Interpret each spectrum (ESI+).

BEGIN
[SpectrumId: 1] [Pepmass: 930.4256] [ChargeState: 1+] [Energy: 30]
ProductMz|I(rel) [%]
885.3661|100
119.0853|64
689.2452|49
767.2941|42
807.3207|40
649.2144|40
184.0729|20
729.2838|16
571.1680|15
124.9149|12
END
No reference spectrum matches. Formula: undetermined. Mass differences fit C2H7N to 885.3661. Low-mass fragments fit 119.0853 C9H11+. Retention 4.7 min.

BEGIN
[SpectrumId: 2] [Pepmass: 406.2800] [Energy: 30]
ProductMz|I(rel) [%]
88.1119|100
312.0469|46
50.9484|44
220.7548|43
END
Ion formula probably C20H40NO7+. A better scan would help confirm this. The spectrum may be mixed. Retention 4.7 min.

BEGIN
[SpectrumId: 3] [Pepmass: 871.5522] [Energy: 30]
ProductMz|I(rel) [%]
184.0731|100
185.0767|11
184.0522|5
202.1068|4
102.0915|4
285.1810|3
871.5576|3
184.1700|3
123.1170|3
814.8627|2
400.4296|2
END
Ion formula probably C46H81NO12P+. The selected precursor is its M+1 isotope peak. (p = 0.81). Retention 4.7 min.

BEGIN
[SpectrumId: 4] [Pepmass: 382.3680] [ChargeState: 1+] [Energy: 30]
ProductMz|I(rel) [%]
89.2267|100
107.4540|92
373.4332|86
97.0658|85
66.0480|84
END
Ion formula C24H48NO2+; adduct and structure open. A better scan would help confirm this. Some main peaks are unassigned, so the spectrum may be mixed. The spectrum may be mixed. Retention 4.7 min.

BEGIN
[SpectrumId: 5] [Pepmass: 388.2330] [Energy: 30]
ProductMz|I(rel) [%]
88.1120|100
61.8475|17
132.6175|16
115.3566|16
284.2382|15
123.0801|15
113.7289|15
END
Ion formula probably C19H34NO7+. This ion alone may not settle the call. (p = 0.79) The spectrum may be mixed. Retention 4.7 min.
Annotated peaks: 88.1120 C5H14N+ | 123.0801 C8H11O+

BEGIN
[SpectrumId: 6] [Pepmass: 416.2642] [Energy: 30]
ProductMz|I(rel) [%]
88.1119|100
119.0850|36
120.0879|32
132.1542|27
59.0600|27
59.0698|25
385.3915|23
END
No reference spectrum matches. Formula: undetermined. Low-mass fragments fit 119.0850 C9H11+, 88.1119 C5H14N+, 59.0600 C2H7N2+. The spectrum may be mixed. Retention 4.7 min.

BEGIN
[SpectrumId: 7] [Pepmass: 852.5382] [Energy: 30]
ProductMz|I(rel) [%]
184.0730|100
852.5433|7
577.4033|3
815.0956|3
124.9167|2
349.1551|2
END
Ion formula probably C46H79NO11P+. (p = 0.72). Retention 4.7 min.
Annotated peaks: 184.0730 C5H15NO4P+ | 852.5433 C46H79NO11P+ precursor

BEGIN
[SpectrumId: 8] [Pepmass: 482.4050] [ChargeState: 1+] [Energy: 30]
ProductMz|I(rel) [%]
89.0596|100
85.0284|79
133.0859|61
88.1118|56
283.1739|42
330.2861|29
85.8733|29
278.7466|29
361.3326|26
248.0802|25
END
Ion formula C25H56NO7+; adduct and structure open. A better scan would help confirm this. (p = 0.96) The spectrum may be mixed. Retention 4.7 min.
Annotated peaks: 85.0284 C4H5O2+ | 283.1739 C12H27O7+ | 361.3326 C24H43NO+•

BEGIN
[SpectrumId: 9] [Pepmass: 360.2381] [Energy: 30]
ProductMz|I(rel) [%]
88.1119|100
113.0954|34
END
Ion formula probably C18H34NO6+. A better scan would help confirm this. (p = 0.88) The spectrum may be mixed. Retention 4.7 min.
Annotated peaks: 88.1119 C5H14N+ | 113.0954 C7H13O+

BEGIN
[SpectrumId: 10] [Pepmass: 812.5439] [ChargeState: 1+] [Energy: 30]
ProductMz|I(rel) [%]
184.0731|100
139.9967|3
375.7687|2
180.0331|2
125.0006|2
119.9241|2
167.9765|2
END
Ion C44H79NO10P+, likely [M+H]+ of C44H78NO10P; structure open. (p = 0.75). Retention 4.7 min.
Annotated peaks: 184.0731 C5H15NO4P+
Ranked candidates for C44H78NO10P [M+H]+: CCCCCCCCCCCCCCCC(=O)OCC(COP(=O)([O-])OCC[N+](C)(C)C)OC(=O)CCCC=CCC1C=CC(=O)C1C=CC(O)CCCCC (0.08) | not listed (0.92)

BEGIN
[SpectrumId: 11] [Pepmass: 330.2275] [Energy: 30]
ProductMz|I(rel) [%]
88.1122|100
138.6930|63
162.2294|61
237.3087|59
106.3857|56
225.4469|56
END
Ion formula C17H32NO5+; adduct and structure open. A better scan would help confirm this. Some main peaks are unassigned, so the spectrum may be mixed. The spectrum may be mixed. Retention 4.7 min.

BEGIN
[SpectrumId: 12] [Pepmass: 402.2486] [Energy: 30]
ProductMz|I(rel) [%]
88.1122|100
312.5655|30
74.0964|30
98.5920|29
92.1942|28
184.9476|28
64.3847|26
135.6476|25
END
Ion formula probably C20H36NO7+. This ion alone may not settle the call. Some main peaks are unassigned, so the spectrum may be mixed. The spectrum may be mixed. Retention 4.8 min.

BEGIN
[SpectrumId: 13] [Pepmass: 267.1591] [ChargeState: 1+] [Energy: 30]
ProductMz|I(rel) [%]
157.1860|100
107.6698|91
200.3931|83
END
Ion formula probably C15H23O4+. A better scan would help confirm this. Some main peaks are unassigned, so the spectrum may be mixed. Retention 4.8 min.

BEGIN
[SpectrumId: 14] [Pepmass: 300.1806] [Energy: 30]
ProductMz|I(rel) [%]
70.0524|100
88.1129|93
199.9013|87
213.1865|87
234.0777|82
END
Ion formula probably C15H26NO5+. A better scan would help confirm this. Some main peaks are unassigned, so the spectrum may be mixed. Retention 4.8 min.

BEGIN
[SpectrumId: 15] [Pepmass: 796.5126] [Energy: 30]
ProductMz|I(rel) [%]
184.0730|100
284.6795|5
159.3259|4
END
Tentatively the lipid PS 37:5 (C43H74NO10P, [M+H]+). A better scan would help confirm this. (p = 0.67). Retention 4.8 min.
Annotated peaks: 184.0730 C5H15NO4P+

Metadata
Organism: Caenorhabditis elegans
MS platform: Thermo Orbitrap ID-X Tribrid
Method: positive mode lipidomics, C18
Material: whole worms (day 1 adults)
Medium: NGM plates with OP50, 51 mM NaCl
Time: day 1 adult
Genotype: wild type
Sample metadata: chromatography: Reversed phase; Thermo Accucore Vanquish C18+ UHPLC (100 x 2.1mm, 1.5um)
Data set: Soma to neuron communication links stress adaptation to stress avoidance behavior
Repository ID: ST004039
